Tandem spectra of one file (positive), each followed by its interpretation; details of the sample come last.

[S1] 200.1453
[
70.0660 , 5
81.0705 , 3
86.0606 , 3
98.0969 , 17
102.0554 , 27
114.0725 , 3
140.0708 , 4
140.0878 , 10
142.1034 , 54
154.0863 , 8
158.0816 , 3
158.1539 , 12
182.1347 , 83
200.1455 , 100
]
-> Precursor loses H2O to 182.1347. Fragments with one fitting formula: 98.0969 C6H12N+. No confident formula. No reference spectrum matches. tR 4.5 min.

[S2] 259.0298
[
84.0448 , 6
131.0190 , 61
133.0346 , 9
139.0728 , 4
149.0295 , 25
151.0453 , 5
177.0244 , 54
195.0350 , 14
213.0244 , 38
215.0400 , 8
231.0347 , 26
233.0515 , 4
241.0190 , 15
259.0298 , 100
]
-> Precursor loses H2O to 241.0190, CO to 231.0347, CO2 to 215.0400, CH2O2 to 213.0244. No confident formula. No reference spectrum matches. tR 2.2 min.

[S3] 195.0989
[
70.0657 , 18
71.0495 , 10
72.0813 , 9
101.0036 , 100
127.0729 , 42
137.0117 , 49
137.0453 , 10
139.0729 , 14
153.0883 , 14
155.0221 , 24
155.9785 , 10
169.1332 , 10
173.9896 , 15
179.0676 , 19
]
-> Precursor loses C2H2O to 153.0883. Best ion formula, uncertain: C7H11N6O+. This ion alone may not settle the call. Some main peaks are unassigned, so the spectrum may be mixed. tR 1.5 min.

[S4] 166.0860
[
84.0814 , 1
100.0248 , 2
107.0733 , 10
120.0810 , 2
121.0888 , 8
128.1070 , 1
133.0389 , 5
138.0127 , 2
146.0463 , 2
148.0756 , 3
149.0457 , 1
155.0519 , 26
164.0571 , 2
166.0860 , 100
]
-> Precursor loses H2O to 148.0756. Ion C9H12NO2+, likely [M+H]+ of C9H11NO2; structure open. tR 1.2 min.

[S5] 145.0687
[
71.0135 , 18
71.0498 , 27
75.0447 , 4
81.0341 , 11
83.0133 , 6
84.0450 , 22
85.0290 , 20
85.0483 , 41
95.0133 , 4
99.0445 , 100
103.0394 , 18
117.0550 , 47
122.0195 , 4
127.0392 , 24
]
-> Precursor loses C2H4O2 to 85.0483. No confident formula. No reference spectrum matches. tR 5.4 min.

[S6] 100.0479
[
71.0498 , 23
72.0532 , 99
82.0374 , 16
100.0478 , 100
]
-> Precursor loses H2O to 82.0374, CO to 72.0532. No confident formula. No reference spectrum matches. tR 5.7 min.

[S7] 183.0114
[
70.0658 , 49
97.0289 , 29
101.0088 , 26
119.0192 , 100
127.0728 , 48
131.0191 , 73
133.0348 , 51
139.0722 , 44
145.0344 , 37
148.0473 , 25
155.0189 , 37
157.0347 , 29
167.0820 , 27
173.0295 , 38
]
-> Fragments with one fitting formula: 97.0289 C5H5O2+. No confident formula. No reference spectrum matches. tR 1.2 min.

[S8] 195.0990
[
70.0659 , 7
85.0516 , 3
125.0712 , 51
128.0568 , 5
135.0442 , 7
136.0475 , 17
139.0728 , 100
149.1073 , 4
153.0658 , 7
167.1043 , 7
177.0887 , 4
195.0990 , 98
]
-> Best ion formula, uncertain: C7H11N6O+. This ion alone may not settle the call. tR 3.0 min.

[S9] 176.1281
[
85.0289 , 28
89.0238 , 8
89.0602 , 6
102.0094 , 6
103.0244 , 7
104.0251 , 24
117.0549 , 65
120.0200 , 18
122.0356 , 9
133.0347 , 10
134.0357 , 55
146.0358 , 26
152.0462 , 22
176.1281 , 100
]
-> Precursor loses C3H9N to 117.0549. Composition C8H18NO3+; not identified further. tR 1.2 min.

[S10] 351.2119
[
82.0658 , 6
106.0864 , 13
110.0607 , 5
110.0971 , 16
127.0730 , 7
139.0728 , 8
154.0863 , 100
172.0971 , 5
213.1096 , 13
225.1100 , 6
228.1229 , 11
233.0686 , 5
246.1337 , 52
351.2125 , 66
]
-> Fragments with one fitting formula: 154.0863 C8H12NO2+, 110.0971 C7H12N+, 110.0607 C6H8NO+, 106.0864 C4H12NO2+, 82.0658 C5H8N+. No confident formula. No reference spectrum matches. tR 2.2 min.

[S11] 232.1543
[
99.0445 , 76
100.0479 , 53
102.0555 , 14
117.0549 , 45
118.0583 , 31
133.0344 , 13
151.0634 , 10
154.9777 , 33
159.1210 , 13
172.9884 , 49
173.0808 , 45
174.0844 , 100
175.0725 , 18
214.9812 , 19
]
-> Precursor loses C3H9N to 173.0808. Best ion formula, uncertain: C11H22NO4+. Some main peaks are unassigned, so the spectrum may be mixed. tR 2.3 min.

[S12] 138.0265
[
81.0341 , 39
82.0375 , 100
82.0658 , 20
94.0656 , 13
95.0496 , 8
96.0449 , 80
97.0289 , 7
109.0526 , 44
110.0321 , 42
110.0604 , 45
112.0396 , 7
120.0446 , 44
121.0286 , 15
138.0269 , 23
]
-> Precursor loses CO to 110.0321. Best ion formula, uncertain: C7H5O3+. What was isolated is the M+1 isotope of that ion. tR 5.6 min.

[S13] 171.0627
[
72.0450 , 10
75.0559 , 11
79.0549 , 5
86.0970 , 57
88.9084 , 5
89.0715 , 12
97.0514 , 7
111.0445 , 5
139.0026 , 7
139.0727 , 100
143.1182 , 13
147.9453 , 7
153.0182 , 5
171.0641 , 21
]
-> Fragments with one fitting formula: 97.0514 C3H5N4+. No confident formula. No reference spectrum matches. tR 3.4 min.

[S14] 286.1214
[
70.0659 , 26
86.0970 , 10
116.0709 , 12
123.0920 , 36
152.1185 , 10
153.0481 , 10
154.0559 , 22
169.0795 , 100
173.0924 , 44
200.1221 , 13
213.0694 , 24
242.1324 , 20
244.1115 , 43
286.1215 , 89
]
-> Precursor loses C2H2O to 244.1115, CO2 to 242.1324, C3H2O3 to 200.1221. Ion C12H20N3O3S+, likely [M+H]+ of C12H19N3O3S; structure open. tR 4.7 min.
Possible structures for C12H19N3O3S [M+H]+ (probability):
  CSc1c(CC(C(=O)[O-])N(C)C(C)=O)[n+](C)cn1C (in silico) (20%)
  not listed (80%)

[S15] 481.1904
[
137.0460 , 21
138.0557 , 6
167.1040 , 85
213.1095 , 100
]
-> Fragments with one fitting formula: 138.0557 C7H8NO2+, 137.0460 C5H5N4O+. No confident formula. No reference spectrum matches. tR 3.6 min.

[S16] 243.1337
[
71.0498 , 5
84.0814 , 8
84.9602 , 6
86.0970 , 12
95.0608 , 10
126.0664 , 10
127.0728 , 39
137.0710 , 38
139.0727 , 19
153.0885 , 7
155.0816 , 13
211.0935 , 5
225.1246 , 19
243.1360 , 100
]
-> Precursor loses H2O to 225.1246. Composition C11H19N2O4+; not identified further. tR 1.7 min.

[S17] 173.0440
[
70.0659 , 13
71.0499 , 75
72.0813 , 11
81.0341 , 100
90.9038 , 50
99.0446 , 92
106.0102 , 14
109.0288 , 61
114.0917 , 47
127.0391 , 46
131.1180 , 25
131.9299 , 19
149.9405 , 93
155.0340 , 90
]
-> Precursor loses H2O to 155.0340, CH2O2 to 127.0391, CH2O2 + H2O to 109.0288, C2H2O3 to 99.0446. Fragments with one fitting formula: 127.0391 C6H7O3+, 109.0288 C6H5O2+, 99.0446 C5H7O2+, 81.0341 C5H5O+. No confident formula. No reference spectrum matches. tR 5.7 min.

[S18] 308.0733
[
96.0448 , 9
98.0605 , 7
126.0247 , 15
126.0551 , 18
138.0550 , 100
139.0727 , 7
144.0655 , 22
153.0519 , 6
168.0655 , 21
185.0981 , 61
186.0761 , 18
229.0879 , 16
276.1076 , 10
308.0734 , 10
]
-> Fragments with one fitting formula: 168.0655 C8H10NO3+, 144.0655 C6H10NO3+, 138.0550 C7H8NO2+, 126.0551 C6H8NO2+, 96.0448 C5H6NO+. Tentative formulas, best first: C10H18N3O4S2+ 0.50. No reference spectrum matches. tR 2.3 min.

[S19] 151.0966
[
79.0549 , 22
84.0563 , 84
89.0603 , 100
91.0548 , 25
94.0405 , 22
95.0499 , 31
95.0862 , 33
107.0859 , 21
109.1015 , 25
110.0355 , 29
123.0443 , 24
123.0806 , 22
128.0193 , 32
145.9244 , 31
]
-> Composition C6H15O4+; not identified further. tR 3.1 min.

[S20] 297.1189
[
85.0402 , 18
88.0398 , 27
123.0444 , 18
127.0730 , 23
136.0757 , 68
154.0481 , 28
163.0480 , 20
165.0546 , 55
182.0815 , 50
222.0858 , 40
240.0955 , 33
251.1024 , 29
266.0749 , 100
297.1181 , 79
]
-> Fragments with one fitting formula: 136.0757 C8H10NO+, 88.0398 C3H6NO2+, 85.0402 C3H5N2O+. No confident formula. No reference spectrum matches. tR 3.8 min.

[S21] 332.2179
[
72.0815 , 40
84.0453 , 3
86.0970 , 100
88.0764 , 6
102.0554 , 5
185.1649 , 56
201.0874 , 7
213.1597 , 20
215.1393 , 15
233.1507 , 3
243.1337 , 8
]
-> Tentatively Leu-Val-Thr, CC(C)CC(N)C(=O)NC(C(=O)NC(C(=O)O)C(C)O)C(C)C or a related isomer (C15H29N3O5, [M+H]+). Likely class: Polypeptides. tR 5.4 min.
Possible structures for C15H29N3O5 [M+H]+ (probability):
  Leu-Val-Thr, CC(C)CC(N)C(=O)NC(C(=O)NC(C(=O)O)C(C)O)C(C)C (6%)
  Val-Leu-Thr, CC(C)CC(NC(=O)C(N)C(C)C)C(=O)NC(C(=O)O)C(C)O (5%)
  Ile-Val-Thr, CCC(C)C(N)C(=O)NC(C(=O)NC(C(=O)O)C(C)O)C(C)C (4%)
  not listed (85%)

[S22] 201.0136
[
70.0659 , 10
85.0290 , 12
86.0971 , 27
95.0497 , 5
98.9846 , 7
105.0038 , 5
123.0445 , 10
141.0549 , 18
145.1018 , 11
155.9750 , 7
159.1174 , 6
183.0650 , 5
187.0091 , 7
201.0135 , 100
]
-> No confident formula. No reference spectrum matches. tR 5.4 min.

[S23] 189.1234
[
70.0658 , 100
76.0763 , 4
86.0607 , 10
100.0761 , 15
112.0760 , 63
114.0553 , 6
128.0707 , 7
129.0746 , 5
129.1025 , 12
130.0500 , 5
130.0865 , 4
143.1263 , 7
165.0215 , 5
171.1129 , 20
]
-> Precursor loses H2O to 171.1129, C2H4O2 to 129.1025. Ion C8H17N2O3+, likely [M+H]+ of C8H16N2O3; structure open. tR 2.6 min.

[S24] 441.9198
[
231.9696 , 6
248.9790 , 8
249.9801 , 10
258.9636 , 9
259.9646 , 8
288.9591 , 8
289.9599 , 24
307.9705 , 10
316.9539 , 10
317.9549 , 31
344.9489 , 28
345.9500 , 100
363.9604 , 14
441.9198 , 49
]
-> Reads as inorganic or metal-containing ion. tR 1.0 min.

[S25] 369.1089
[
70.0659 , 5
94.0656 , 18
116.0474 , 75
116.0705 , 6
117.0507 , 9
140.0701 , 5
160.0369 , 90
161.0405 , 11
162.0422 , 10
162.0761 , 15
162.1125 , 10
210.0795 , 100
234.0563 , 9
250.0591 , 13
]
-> Fragments with one fitting formula: 162.1125 C7H16NO3+, 116.0705 C5H10NO2+, 94.0656 C6H8N+. No confident formula. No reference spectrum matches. tR 1.3 min.

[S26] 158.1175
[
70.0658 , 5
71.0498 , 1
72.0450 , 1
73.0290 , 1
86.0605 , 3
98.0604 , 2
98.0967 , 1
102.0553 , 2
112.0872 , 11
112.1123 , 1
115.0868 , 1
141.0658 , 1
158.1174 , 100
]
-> Precursor loses CH2O2 to 112.1123, C4H8 to 102.0553. Ion C8H16NO2+, likely [M+H]+ of C8H15NO2; structure open. tR 1.7 min.

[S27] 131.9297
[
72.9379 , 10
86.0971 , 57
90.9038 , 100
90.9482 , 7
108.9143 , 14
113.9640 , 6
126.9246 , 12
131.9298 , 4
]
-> Reads as inorganic or metal-containing ion. tR 5.8 min.

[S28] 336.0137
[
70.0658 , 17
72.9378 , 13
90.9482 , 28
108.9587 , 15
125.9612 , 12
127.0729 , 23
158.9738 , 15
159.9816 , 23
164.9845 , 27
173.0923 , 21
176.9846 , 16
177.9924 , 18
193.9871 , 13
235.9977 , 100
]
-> Reads as inorganic or metal-containing ion. tR 5.6 min.

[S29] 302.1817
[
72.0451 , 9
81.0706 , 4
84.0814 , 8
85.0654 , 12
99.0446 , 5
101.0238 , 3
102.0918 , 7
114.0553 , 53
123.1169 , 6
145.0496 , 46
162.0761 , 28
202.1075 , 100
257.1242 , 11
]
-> Precursor loses C2H7N to 257.1242. Ion C12H24N5O4+, likely [M+H]+ of C12H23N5O4; structure open. Likely class: Carboxylic acids and derivatives. A better scan would help confirm this. tR 3.9 min.

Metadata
Study organism: Streptomyces
Mass spectrometer: Q Exactive
Sample metadata: extract: methanol
Study: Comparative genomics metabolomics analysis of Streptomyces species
